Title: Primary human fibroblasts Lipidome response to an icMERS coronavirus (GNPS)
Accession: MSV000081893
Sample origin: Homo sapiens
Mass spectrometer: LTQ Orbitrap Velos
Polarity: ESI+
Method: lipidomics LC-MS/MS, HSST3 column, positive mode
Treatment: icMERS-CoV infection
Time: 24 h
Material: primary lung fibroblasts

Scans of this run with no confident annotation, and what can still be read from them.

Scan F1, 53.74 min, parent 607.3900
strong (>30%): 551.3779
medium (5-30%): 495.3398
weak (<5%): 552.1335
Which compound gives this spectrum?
Best ion formula, uncertain: C38H56O4P+. A better scan would help confirm this. Much of the strong signal is not assigned to this ion.

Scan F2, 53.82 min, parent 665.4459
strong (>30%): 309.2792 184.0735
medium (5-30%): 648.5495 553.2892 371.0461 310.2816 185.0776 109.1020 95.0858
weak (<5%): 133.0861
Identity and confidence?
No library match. No confident formula. Small ions: 109.1020 C8H13+, 95.0858 C7H11+.

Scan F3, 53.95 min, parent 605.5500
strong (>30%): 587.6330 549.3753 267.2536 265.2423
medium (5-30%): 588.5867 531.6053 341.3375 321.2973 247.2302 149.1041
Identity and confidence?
Best ion formula, uncertain: C39H73O4+. A better scan would help confirm this.

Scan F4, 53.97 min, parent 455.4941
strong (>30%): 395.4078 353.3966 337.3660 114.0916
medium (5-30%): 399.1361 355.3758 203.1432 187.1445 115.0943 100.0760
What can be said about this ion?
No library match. No confident formula.

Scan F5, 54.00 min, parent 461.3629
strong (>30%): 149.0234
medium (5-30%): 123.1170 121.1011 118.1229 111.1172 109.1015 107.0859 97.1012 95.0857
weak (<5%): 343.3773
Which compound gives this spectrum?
Fragments: 149.0234 C8H5O3+, 109.1015 C8H13+. Likely formula C29H48O4 ([M+H]+, ion C29H49O4+). Likely class: Benzene and substituted derivatives. (p = 0.87).
Candidates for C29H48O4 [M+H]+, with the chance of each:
  1-O-decyl 2-O-undecyl benzene-1,2-dicarboxylate, CCCCCCCCCCCOC(=O)c1ccccc1C(=O)OCCCCCCCCCC 19%
  2-henicosoxycarbonylbenzoic acid, CCCCCCCCCCCCCCCCCCCCCOC(=O)c1ccccc1C(=O)O 7%
  1-O-decyl 2-O-(9-methyldecyl) benzene-1,2-dicarboxylate, CCCCCCCCCCOC(=O)c1ccccc1C(=O)OCCCCCCCCC(C)C 3%
  not listed 71%

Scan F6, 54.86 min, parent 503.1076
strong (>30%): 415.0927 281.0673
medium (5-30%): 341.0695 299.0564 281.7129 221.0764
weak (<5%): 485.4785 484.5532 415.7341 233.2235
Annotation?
Reads as siloxane background ion. A better scan would help confirm this. (p = 0.93)

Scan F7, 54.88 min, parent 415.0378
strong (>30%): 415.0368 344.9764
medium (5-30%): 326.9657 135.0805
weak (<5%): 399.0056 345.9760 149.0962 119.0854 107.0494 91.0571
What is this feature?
Reads as inorganic or metal-containing ion. A better scan would help confirm this. (p = 0.73)

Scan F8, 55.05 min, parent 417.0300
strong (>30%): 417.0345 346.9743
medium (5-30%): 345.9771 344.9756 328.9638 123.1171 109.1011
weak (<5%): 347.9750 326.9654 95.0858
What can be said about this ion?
Reads as inorganic or metal-containing ion. (p = 0.80)

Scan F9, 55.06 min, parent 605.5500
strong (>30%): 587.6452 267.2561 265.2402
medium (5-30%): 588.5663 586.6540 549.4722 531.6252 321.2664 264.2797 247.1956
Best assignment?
Best ion formula, uncertain: C39H73O4+. A better scan would help confirm this.

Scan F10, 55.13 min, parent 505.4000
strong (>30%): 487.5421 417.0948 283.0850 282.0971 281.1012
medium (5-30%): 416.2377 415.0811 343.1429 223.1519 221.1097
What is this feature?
Reads as siloxane background ion. A better scan would help confirm this. (p = 0.93)

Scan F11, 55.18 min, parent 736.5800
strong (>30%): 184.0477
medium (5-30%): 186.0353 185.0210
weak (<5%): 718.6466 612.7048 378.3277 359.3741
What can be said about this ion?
Best ion formula, uncertain: C40H83NO8P+. A better scan would help confirm this.

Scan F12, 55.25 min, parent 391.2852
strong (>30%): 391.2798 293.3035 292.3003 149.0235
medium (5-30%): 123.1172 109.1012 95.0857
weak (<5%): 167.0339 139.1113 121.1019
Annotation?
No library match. No confident formula. Small ions: 123.1172 C9H15+, 109.1012 C8H13+, 95.0857 C7H11+.

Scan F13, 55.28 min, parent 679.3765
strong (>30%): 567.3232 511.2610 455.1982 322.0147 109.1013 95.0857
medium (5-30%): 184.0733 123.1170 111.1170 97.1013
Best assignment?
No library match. No confident formula. Small ions: 123.1170 C9H15+, 111.1170 C8H15+, 109.1013 C8H13+, 97.1013 C7H13+, 95.0857 C7H11+.

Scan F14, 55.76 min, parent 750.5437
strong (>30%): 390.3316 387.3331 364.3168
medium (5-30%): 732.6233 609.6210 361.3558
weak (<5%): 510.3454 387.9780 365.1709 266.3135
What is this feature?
Best ion formula, uncertain: C43H77NO7P+. A better scan would help confirm this. Much of the strong signal is not assigned to this ion.

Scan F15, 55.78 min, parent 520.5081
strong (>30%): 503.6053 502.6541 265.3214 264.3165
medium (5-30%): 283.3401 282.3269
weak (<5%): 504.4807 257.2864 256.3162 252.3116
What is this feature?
Composition C34H66NO2+; not identified further. A better scan would help confirm this. Much of the strong signal is not assigned to this ion.

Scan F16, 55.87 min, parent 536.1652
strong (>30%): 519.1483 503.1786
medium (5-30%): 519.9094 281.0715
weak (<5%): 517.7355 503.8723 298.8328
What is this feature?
Reads as siloxane background ion. A better scan would help confirm this. (p = 0.93)

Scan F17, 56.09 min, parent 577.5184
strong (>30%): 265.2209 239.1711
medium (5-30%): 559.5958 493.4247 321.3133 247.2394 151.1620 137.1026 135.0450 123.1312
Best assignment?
Fragment formulas: 493.4247 C31H57O4+, 321.3133 C22H41O+, 135.0450 C8H7O2+. Best ion formula, uncertain: C37H69O4+.

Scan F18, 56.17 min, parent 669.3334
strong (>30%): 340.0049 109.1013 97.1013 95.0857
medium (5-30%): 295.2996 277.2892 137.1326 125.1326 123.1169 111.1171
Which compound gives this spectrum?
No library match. No confident formula. Small ions: 137.1326 C10H17+, 125.1326 C9H17+, 123.1169 C9H15+, 111.1171 C8H15+, 109.1013 C8H13+, 97.1013 C7H13+, 95.0857 C7H11+.

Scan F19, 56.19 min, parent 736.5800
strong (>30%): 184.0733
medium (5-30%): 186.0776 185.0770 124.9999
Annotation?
Assigned ions: 184.0733 C5H15NO4P+, 124.9999 C2H6O4P+. A weak lead: PC O-32:0;O, C40H82NO8P, [M+H]+. (p = 0.83)

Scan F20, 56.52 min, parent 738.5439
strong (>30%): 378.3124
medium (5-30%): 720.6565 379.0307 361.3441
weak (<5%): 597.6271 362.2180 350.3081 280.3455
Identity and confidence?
Composition C42H77NO7P+; not identified further. Likely class: Glycerophospholipids. A better scan would help confirm this. (p = 0.97)

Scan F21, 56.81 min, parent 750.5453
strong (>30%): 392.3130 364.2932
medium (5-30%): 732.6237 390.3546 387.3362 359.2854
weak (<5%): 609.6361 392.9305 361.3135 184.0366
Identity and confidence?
Best ion formula, uncertain: C43H77NO7P+. A better scan would help confirm this.

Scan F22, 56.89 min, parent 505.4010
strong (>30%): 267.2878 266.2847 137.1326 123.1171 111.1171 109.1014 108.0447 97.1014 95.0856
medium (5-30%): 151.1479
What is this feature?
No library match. No confident formula. Small ions: 151.1479 C11H19+, 137.1326 C10H17+, 123.1171 C9H15+, 111.1171 C8H15+, 109.1014 C8H13+, 97.1014 C7H13+, 95.0856 C7H11+.

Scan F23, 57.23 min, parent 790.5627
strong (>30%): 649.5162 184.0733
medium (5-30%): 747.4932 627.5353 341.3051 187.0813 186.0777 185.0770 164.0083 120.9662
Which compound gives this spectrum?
Best ion formula, uncertain: C42H81NO10P+. A better scan would help confirm this. (p = 0.62)

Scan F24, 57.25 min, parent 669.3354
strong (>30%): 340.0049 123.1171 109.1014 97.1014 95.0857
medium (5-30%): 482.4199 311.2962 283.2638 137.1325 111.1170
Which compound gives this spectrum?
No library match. No confident formula. Small ions: 137.1325 C10H17+, 123.1171 C9H15+, 111.1170 C8H15+, 109.1014 C8H13+, 97.1014 C7H13+, 95.0857 C7H11+.

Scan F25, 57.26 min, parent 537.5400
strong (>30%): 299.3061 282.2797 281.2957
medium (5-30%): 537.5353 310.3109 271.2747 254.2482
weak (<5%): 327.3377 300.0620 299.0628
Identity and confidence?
Fragment formulas: 299.3061 C18H39N2O+, 282.2797 C18H36NO+. Likely formula C34H68N2O2 ([M+H]+, ion C34H69N2O2+). Likely class: Fatty Acyls. (p = 0.99).
Candidates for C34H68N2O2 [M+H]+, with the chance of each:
  N-[2-(hexadecanoylamino)ethyl]hexadecanamide, CCCCCCCCCCCCCCCC(=O)NCCNC(=O)CCCCCCCCCCCCCCC 30%
  CCCCCCCCCCCCCCCCCC(=O)NCCNC(=O)CCCCCCCCCCCCC (in silico) 4%
  not listed 66%

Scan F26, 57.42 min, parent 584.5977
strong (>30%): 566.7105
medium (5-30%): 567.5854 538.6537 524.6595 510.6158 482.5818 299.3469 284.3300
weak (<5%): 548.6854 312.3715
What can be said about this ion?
Reads as inorganic or metal-containing ion. A better scan would help confirm this. (p = 0.77)

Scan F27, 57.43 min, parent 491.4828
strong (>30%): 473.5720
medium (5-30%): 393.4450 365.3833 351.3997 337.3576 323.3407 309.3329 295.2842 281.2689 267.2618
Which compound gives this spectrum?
Best ion formula, uncertain: C33H63O2+. A better scan would help confirm this. Much of the strong signal is not assigned to this ion.

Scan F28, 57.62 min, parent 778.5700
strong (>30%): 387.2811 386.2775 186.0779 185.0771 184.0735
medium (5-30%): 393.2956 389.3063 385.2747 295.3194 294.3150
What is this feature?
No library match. No confident formula.

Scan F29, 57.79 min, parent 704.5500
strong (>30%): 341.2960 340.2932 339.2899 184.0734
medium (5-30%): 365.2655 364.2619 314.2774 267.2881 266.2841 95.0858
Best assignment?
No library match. No confident formula. Small ions: 95.0858 C7H11+.

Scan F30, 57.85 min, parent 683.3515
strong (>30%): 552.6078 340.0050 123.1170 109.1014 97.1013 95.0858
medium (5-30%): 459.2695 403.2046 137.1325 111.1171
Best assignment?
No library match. No confident formula. Small ions: 137.1325 C10H17+, 123.1170 C9H15+, 111.1171 C8H15+, 109.1014 C8H13+, 97.1013 C7H13+, 95.0858 C7H11+.
